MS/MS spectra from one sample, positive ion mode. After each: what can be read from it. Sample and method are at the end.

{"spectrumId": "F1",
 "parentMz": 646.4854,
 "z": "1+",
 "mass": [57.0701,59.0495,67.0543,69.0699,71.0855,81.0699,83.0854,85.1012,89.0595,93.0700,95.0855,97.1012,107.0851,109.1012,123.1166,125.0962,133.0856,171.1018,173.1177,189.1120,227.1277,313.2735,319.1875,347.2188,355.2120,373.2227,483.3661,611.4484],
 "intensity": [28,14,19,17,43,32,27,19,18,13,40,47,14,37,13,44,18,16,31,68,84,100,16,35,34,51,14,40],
 "label": ["C4H9+","C3H7O+","C5H7+","C5H9+","C5H11+","C6H9+","C6H11+","C6H13+","","C7H9+","C7H11+","C7H13+","C8H11+","C8H13+","C9H15+","","","C9H15O3+","C9H17O3+","C9H17O4+","C12H19O4+","C19H37O3+","","","C19H31O6+","","C26H52NaO6+",""]}
Interpretation: Best ion formula, uncertain: C33H69NNaO9+. This ion alone may not settle the call. Estimated probability 0.85. It comes off at 9.4 min.

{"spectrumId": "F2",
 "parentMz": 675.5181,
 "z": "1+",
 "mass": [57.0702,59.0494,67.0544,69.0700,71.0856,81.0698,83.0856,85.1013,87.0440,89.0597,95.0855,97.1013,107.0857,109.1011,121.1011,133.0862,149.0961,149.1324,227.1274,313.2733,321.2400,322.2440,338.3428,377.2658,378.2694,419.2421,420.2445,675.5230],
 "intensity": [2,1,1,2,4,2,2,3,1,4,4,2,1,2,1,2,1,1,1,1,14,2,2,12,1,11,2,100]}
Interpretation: Small ions: 149.1324 C11H17+, 149.0961 C10H13O+, 133.0862 C6H13O3+, 109.1011 C8H13+, 107.0857 C8H11+, 97.1013 C7H13+, 95.0855 C7H11+, 89.0597 C4H9O2+, 87.0440 C4H7O2+, 85.1013 C6H13+, 83.0856 C6H11+, 81.0698 C6H9+, 71.0856 C5H11+, 69.0700 C5H9+, 67.0544 C5H7+, 59.0494 C3H7O+, 57.0702 C4H9+. It comes off at 9.2 min.

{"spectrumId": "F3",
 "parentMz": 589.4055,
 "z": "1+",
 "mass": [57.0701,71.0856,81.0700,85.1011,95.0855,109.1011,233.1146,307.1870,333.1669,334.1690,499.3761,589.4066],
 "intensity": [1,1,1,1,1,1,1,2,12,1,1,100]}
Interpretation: Small ions: 109.1011 C8H13+, 85.1011 C6H13+, 81.0700 C6H9+, 71.0856 C5H11+, 57.0701 C4H9+. Candidate ion formulas, none certain: C33H58NaO7+ (score 0.12, explains 92%). It comes off at 9.3 min.

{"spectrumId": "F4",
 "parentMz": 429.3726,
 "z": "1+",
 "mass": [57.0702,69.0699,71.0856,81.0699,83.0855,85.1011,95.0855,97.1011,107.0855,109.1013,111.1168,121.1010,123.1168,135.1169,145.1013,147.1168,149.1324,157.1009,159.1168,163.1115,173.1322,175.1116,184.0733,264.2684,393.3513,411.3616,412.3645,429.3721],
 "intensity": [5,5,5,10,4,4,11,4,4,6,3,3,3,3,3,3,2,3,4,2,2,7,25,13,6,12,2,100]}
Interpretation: Mass differences fit H2O to 411.3616, 2 H2O to 393.3513. Small ions: 173.1322 C13H17+, 163.1115 C11H15O+, 159.1168 C12H15+, 157.1009 C12H13+, 149.1324 C11H17+, 147.1168 C11H15+, 145.1013 C11H13+, 135.1169 C10H15+, 123.1168 C9H15+, 111.1168 C8H15+, 109.1013 C8H13+, 107.0855 C8H11+, 97.1011 C7H13+, 95.0855 C7H11+, 85.1011 C6H13+, 83.0855 C6H11+, 81.0699 C6H9+, 71.0856 C5H11+, 69.0699 C5H9+, 57.0702 C4H9+. It comes off at 9.4 min.

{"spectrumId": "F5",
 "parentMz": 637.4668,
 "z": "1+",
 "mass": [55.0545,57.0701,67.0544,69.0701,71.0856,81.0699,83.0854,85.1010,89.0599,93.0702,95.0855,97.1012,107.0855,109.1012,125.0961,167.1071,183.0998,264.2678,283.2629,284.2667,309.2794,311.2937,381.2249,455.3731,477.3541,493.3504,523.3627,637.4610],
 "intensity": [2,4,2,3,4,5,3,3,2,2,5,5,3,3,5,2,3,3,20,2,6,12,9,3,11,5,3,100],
 "label": ["C4H7+","C4H9+","C5H7+","C5H9+","C5H11+","C6H9+","C6H11+","C6H13+","","C7H9+","C7H11+","C7H13+","C8H11+","C8H13+","","C10H15O2+","C8H16NaO3+","","C18H35O2+","","C20H37O2+","C20H39O2+","C19H34NaO6+","C27H51O5+","C27H50NaO5+","C27H50NaO6+","","precursor"]}
Interpretation: Best ion formula, uncertain: C35H66NaO8+. Estimated probability 0.58. It comes off at 9.2 min.

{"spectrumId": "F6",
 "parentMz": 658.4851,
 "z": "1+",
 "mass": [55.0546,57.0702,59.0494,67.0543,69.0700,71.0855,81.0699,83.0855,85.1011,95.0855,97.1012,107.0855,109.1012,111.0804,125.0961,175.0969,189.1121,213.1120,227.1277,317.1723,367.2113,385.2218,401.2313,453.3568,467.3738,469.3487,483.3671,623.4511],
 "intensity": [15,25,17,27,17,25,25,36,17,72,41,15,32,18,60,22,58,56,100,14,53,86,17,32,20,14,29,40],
 "label": ["C4H7+","C4H9+","C3H7O+","C5H7+","C5H9+","C5H11+","C6H9+","C6H11+","C6H13+","C7H11+","C7H13+","C8H11+","C8H13+","C7H11O+","","C8H15O4+","C9H17O4+","C11H17O4+","C12H19O4+","","","C20H33O7+","","C27H49O5+","C28H51O5+","","C28H51O6+","C36H63O8+"]}
Interpretation: Best ion formula, uncertain: C36H68NO9+. It comes off at 9.3 min.

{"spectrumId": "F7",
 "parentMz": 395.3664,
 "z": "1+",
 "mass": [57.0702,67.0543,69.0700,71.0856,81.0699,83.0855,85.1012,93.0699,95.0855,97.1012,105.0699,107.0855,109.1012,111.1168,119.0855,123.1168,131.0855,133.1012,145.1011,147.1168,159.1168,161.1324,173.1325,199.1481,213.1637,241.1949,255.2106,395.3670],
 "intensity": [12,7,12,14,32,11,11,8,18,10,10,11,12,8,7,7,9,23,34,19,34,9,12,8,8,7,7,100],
 "label": ["C4H9+","C5H7+","C5H9+","C5H11+","C6H9+","C6H11+","C6H13+","C7H9+","C7H11+","C7H13+","C8H9+","C8H11+","C8H13+","C8H15+","C9H11+","C9H15+","C10H11+","C10H13+","C11H13+","C11H15+","C12H15+","C12H17+","C13H17+","C15H19+","C16H21+","C18H25+","C19H27+","precursor"]}
Interpretation: Ion C29H47+, likely [M+H-2H2O]+ of C29H50O2; structure open. Class: Steroids and steroid derivatives. Estimated probability 0.86. It comes off at 9.3 min.

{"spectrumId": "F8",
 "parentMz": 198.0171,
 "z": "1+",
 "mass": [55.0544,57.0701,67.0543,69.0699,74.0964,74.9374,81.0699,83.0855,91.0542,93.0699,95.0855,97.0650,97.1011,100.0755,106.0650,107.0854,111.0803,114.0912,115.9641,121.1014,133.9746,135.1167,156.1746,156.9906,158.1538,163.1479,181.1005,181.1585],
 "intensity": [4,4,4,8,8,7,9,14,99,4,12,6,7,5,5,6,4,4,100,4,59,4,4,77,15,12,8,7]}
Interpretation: No confident match or formula. It comes off at 9.3 min.

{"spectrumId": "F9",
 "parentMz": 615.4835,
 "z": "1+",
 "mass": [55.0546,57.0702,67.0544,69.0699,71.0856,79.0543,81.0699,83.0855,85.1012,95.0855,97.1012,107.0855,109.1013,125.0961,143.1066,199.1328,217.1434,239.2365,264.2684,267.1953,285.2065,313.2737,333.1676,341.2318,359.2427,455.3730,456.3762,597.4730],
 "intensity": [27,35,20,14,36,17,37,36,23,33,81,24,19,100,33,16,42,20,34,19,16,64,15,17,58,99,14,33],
 "label": ["C4H7+","C4H9+","C5H7+","C5H9+","C5H11+","C6H7+","C6H9+","C6H11+","C6H13+","C7H11+","C7H13+","C8H11+","C8H13+","","C8H15O2+","C11H19O3+","C11H21O4+","C16H31O+","","C16H27O3+","C16H29O4+","C19H37O3+","","C19H33O5+","C19H35O6+","C27H51O5+","","C35H65O7+"]}
Interpretation: Best ion formula, uncertain: C35H67O8+. It comes off at 9.2 min.

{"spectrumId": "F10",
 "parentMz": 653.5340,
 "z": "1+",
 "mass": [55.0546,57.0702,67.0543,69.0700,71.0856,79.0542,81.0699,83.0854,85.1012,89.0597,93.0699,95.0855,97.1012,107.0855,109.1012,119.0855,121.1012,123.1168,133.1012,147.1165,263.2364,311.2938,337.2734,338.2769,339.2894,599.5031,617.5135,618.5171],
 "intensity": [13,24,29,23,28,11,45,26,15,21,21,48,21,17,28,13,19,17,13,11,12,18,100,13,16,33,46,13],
 "label": ["C4H7+","C4H9+","C5H7+","C5H9+","C5H11+","C6H7+","C6H9+","C6H11+","C6H13+","","C7H9+","C7H11+","C7H13+","C8H11+","C8H13+","C9H11+","","C9H15+","C10H13+","C11H15+","C18H31O+","C20H39O2+","C21H37O3+","","C21H39O3+","C39H67O4+","C39H69O5+",""]}
Interpretation: Best ion formula, uncertain: C39H73O7+. It comes off at 9.2 min.

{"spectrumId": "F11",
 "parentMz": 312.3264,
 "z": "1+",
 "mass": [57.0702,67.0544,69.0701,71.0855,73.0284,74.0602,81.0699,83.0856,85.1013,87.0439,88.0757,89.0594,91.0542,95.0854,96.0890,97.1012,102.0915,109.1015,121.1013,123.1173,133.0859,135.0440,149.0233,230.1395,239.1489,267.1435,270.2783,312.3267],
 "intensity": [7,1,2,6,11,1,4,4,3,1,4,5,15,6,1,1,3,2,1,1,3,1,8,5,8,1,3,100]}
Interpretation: Ion formula C20H42NO+; adduct and structure open. May be an in-source fragment. It comes off at 9.4 min.

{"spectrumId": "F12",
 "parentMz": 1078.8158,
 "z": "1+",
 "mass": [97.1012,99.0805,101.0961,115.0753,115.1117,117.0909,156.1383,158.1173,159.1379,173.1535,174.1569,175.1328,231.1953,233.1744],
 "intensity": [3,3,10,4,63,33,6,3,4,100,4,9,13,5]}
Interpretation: Small ions: 173.1535 C10H21O2+, 156.1383 C9H18NO+, 117.0909 C6H13O2+, 115.1117 C7H15O+, 101.0961 C6H13O+. It comes off at 9.3 min.

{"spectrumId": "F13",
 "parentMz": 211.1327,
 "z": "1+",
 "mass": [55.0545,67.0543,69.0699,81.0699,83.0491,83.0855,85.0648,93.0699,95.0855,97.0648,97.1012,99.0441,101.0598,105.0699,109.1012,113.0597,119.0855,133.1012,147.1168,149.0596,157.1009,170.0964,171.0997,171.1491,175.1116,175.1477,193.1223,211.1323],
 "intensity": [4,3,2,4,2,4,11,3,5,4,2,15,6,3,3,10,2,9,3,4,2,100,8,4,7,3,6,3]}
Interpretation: Ion C12H19O3+, likely [M+H]+ of C12H18O3; structure open. Some main peaks are unassigned, so the spectrum may be mixed. It comes off at 9.2 min.

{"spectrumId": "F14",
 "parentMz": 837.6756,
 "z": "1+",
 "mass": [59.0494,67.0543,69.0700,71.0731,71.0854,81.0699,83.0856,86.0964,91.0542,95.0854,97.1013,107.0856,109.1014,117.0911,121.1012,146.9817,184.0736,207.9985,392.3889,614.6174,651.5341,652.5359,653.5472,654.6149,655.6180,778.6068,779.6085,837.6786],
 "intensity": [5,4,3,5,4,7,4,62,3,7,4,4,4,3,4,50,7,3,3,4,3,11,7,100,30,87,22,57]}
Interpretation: Small ions: 95.0854 C7H11+, 86.0964 C5H12N+, 81.0699 C6H9+, 59.0494 C3H7O+. It comes off at 9.3 min.

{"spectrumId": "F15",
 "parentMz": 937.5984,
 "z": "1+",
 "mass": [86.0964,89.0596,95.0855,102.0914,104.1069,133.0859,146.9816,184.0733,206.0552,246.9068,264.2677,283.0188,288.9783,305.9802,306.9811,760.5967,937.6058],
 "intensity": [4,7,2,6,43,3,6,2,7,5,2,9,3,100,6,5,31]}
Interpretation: Small ions: 104.1069 C5H14NO+, 102.0914 C5H12NO+, 89.0596 C4H9O2+. It comes off at 9.4 min.

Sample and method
Source given for the study: built environment
Mass spectrometer: Q Exactive
Run details: material: cloth surface swab; method: C18 positive ESI Q Exactive Plus; extract: 50% ethanol; setting: office building; surface location: couch
Study: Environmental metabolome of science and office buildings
